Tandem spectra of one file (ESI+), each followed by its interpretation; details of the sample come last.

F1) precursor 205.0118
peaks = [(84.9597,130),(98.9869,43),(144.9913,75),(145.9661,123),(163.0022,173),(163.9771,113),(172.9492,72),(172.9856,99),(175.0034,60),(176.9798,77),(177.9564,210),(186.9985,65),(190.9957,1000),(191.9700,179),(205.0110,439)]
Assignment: Reads as inorganic or metal-containing ion. tR 3.6 min.

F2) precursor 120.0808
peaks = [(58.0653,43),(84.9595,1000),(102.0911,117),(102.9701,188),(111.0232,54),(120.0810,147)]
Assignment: The ion is C8H10N+. Much of the strong signal is not assigned to this ion. tR 3.6 min.

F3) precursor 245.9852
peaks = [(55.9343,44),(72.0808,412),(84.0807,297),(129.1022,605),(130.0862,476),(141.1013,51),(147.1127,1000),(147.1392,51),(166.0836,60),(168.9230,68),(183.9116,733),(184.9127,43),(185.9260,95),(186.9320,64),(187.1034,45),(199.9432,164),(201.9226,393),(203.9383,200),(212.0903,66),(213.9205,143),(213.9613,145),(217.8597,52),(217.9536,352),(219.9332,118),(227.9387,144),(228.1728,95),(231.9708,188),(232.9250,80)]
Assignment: Reads as inorganic or metal-containing ion. A better scan would help confirm this. tR 3.6 min.

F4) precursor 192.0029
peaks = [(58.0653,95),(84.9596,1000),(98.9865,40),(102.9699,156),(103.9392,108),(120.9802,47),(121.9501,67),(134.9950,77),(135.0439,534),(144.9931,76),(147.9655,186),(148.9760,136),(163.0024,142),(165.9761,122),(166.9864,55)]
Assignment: Reads as inorganic or metal-containing ion. tR 3.6 min.

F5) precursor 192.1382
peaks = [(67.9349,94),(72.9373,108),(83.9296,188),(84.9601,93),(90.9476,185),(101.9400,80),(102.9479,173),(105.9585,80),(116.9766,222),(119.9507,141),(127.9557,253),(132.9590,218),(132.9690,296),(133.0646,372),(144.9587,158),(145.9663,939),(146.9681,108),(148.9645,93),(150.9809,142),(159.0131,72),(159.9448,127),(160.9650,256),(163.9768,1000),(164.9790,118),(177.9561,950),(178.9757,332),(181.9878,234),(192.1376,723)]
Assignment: Ion formula probably C12H18NO+. This spectrum alone may not be enough to confirm it. Much of the strong signal is not assigned to this ion. tR 3.6 min.

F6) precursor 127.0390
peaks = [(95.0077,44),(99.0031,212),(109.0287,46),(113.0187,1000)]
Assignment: Ion formula probably C6H7O3+. Much of the strong signal is not assigned to this ion. tR 3.6 min.

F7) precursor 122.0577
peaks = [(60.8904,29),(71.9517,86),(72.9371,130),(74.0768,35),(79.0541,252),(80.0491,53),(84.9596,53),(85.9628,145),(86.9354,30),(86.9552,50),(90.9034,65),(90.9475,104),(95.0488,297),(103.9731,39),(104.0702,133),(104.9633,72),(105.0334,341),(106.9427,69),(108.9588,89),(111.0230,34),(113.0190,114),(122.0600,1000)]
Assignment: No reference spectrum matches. No confident formula. tR 3.6 min.

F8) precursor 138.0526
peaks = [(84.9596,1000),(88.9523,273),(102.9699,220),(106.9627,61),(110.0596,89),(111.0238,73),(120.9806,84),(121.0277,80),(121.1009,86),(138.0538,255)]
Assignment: Ion formula probably C5H9NNaO2+. Another ion of the same compound would help confirm this. Much of the strong signal is not assigned to this ion. tR 3.6 min.

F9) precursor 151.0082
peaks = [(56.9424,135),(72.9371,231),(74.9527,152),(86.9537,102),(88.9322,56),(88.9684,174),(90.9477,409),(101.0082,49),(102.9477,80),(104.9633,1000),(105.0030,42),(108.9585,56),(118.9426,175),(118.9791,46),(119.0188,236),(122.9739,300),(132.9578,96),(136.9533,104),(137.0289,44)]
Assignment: Reads as inorganic or metal-containing ion. tR 3.6 min.

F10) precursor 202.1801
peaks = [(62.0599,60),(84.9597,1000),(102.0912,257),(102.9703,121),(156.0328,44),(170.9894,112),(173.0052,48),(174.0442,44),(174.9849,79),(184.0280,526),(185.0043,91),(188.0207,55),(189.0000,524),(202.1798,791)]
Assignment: Ion formula probably C11H24NO2+. tR 3.6 min.

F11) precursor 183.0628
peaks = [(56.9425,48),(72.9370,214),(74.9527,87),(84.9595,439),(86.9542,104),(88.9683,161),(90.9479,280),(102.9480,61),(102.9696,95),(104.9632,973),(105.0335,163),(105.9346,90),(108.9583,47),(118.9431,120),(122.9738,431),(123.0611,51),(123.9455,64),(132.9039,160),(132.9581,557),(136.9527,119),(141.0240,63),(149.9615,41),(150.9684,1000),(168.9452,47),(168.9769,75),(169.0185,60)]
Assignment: Reads as inorganic or metal-containing ion. tR 3.6 min.

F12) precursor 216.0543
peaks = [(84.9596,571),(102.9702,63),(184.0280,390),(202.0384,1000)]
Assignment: Reads as calcium adduct ion (CaC7H14NO4+). tR 3.6 min.

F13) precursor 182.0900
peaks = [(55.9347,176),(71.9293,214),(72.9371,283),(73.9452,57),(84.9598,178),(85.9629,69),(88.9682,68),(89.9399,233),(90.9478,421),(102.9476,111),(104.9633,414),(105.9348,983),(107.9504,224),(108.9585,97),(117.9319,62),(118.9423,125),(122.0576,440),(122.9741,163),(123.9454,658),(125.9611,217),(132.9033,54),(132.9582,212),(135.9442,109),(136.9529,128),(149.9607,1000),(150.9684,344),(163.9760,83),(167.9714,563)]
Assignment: Reads as inorganic or metal-containing ion. tR 3.6 min.

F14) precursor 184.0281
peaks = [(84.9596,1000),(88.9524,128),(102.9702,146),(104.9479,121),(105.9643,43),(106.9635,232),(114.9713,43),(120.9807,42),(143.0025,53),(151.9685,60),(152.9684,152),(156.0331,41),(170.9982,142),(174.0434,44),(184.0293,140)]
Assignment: Reads as inorganic or metal-containing ion. tR 3.6 min.

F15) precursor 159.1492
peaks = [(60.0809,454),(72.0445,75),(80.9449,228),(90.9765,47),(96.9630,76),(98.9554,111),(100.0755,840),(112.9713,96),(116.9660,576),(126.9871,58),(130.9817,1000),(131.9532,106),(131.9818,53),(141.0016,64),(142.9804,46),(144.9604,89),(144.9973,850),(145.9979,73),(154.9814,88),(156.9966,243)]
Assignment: Ion formula probably C8H19N2O+. tR 3.6 min.

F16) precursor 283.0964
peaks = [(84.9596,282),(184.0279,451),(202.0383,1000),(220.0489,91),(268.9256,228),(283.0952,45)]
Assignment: Reads as calcium adduct ion (CaC11H19N2O4+). tR 3.7 min.

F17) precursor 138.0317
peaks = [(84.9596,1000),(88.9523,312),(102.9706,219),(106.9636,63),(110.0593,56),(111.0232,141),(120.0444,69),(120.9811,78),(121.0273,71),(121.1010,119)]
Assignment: Reads as calcium adduct ion (CaCH10N2O3+). tR 3.7 min.

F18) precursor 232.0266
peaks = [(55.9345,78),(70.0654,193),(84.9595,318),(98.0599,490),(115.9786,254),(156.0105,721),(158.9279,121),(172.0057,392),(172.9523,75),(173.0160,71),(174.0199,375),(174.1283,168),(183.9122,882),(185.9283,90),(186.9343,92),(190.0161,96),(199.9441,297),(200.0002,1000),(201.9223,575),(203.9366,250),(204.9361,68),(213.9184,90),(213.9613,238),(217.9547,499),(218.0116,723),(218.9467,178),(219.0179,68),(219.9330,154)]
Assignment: Reads as iron adduct ion (FeC8H13N2ONa+). tR 3.7 min.

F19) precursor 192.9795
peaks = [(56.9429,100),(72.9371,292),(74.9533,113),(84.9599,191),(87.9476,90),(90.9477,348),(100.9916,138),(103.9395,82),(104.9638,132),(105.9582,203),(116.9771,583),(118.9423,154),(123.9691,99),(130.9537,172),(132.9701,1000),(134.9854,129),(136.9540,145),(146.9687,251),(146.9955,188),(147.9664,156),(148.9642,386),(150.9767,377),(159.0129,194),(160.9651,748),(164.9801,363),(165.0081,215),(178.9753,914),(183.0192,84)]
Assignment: Reads as inorganic or metal-containing ion. tR 3.7 min.

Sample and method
Species: Mus musculus
Mass spectrometer: Q Exactive HF
This injection: material: pancreatic islets
Data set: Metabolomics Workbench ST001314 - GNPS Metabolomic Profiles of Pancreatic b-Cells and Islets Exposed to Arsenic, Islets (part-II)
